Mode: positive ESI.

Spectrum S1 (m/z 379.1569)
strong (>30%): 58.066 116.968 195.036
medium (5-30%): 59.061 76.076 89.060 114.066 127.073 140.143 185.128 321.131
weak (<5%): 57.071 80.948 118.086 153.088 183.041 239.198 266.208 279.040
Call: Low-mass fragments fit 114.066 C4H8N3O+, 89.060 C4H9O2+, 76.076 C3H10NO+, 59.061 C2H7N2+. Formula: undetermined. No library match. RT 1.7 min.

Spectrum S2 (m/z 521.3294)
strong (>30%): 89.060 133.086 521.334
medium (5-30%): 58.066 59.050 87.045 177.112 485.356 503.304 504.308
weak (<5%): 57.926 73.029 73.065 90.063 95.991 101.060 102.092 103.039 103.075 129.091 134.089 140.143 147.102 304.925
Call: Low-mass fragments fit 133.086 C6H13O3+, 89.060 C4H9O2+, 87.045 C4H7O2+, 59.050 C3H7O+. Formula: undetermined. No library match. RT 1.8 min.

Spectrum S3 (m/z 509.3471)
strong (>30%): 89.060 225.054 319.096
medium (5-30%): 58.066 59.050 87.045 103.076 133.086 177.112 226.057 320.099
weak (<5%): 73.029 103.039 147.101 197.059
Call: Best ion formula, uncertain: C29H49O7+. RT 1.8 min.

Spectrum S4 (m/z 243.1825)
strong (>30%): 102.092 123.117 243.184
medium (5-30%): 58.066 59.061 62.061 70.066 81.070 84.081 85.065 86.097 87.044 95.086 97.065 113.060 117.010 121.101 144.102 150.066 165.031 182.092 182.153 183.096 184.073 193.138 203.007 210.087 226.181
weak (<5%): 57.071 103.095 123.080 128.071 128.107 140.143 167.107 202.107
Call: Low-mass fragments fit 144.102 C7H14NO2+, 123.117 C9H15+, 102.092 C5H12NO+, 95.086 C7H11+, 84.081 C5H10N+, 81.070 C6H9+, 70.066 C4H8N+, 62.061 C2H8NO+. Formula: undetermined. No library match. RT 1.8 min.

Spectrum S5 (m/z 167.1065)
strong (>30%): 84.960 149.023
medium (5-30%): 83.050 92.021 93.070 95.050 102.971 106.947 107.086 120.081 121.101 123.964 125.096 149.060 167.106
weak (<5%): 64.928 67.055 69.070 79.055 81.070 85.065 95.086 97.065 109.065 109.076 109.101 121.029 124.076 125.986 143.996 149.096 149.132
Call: Losses from the precursor: CH2O2 to 121.101, C2H4O2 to 107.086. Low-mass fragments fit 125.096 C8H13O+, 121.101 C9H13+, 120.081 C8H10N+, 107.086 C8H11+, 95.050 C6H7O+, 93.070 C7H9+, 83.050 C5H7O+. Formula: undetermined. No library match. RT 2.0 min.

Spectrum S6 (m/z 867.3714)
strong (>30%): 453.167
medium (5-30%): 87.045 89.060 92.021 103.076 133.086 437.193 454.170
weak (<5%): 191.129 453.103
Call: Low-mass fragments fit 133.086 C6H13O3+, 103.076 C5H11O2+, 89.060 C4H9O2+, 87.045 C4H7O2+. Formula: undetermined. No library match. RT 2.2 min.

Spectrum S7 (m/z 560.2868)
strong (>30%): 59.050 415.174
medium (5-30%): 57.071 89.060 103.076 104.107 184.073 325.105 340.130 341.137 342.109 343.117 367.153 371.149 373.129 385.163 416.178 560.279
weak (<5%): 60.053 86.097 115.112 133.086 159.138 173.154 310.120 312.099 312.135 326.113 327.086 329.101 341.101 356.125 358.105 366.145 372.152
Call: Low-mass fragments fit 104.107 C5H14NO+, 103.076 C5H11O2+, 89.060 C4H9O2+. Formula: undetermined. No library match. RT 2.3 min.

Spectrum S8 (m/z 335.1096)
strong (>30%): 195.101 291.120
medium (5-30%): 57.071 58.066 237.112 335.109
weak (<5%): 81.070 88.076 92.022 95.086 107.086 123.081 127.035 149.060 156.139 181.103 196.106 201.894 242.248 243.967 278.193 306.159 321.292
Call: Losses from the precursor: CO2 to 291.120. Assigned ions: 195.101 C11H15O3+, 57.071 C4H9+. C15H20NaO7+; most likely C15H20O7 as [M+Na]+. No structure assigned. Estimated probability 0.89. RT 2.4 min.

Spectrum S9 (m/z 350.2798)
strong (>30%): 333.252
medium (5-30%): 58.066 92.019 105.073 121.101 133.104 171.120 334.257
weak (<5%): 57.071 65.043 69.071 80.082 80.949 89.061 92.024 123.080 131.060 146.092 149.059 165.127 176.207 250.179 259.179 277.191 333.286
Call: Best ion formula, uncertain: C20H36N3O2+. RT 2.5 min.

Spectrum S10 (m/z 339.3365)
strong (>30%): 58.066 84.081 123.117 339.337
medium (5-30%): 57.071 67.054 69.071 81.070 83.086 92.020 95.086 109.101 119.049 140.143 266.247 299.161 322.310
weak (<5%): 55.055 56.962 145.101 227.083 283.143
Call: Losses from the precursor: NH3 to 322.310. Likely N-(2,2,6,6-tetramethylpiperidin-4-yl)dodecanamide, CCCCCCCCCCCC(=O)NC1CC(C)(C)NC(C)(C)C1 or a close isomer (C21H42N2O, [M+H]+). Estimated probability 0.79. RT 2.6 min.
Structure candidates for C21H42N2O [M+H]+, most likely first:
N-(2,2,6,6-tetramethylpiperidin-4-yl)dodecanamide, CCCCCCCCCCCC(=O)NC1CC(C)(C)NC(C)(C)C1 (0.79)
other (0.21)

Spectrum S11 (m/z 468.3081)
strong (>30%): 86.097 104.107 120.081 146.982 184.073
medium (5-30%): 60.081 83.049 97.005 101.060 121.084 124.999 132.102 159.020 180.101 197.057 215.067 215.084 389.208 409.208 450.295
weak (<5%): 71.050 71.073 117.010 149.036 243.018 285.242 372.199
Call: Assigned ions: 184.073 C5H15NO4P+, 120.081 C8H10N+, 104.107 C5H14NO+, 86.097 C5H12N+. Composition C22H47NO7P+; not identified further. Estimated probability 1.00. RT 3.1 min.

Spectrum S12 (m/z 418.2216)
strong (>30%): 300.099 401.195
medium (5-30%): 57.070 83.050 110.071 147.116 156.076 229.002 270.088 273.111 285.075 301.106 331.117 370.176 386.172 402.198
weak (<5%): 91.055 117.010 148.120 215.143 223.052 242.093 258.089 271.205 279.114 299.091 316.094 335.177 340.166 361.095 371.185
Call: [M+NH4]+ of C23H28O6; best candidate, uncertain: Schisandrin B, COc1cc2c(c(OC)c1OC)-c1c(cc3c(c1OC)OCO3)CC(C)C(C)C2. RT 3.1 min.

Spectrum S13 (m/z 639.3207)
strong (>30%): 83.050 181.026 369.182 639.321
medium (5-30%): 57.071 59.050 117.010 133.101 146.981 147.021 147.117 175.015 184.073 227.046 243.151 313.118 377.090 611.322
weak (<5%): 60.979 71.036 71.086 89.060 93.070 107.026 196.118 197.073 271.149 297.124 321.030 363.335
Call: Low-mass fragments fit 147.117 C11H15+, 133.101 C10H13+, 93.070 C7H9+, 89.060 C4H9O2+, 83.050 C5H7O+, 57.071 C4H9+. Formula: undetermined. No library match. RT 3.7 min.

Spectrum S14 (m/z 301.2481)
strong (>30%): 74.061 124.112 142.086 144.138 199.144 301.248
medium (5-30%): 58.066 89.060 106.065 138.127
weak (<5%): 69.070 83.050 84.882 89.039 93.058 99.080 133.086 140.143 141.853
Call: Low-mass fragments fit 142.086 C7H12NO2+, 124.112 C8H14N+, 89.060 C4H9O2+, 74.061 C3H8NO+, 58.066 C3H8N+. Formula: undetermined. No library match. RT 3.8 min.

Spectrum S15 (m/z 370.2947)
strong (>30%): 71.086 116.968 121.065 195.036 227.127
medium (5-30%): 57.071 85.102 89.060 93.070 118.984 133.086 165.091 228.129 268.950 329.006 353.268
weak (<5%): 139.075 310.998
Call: C21H40NO4+; most likely C21H36O4 as [M+NH4]+. No structure assigned. RT 3.8 min.

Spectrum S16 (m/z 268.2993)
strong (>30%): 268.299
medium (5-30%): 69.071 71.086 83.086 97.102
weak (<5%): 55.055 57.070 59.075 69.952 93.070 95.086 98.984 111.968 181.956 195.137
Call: Low-mass fragments fit 97.102 C7H13+, 83.086 C6H11+, 71.086 C5H11+, 69.071 C5H9+, 57.070 C4H9+. Ranked ion formulas (unconfirmed): C18H38N+ (score 0.85, explains 60%). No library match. RT 3.8 min.

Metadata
Source: Homo sapiens
Mass spectrometer: Q-Exactive MS
Study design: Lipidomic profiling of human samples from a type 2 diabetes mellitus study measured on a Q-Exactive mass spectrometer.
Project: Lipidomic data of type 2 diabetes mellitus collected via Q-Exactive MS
Tags: metabolomics
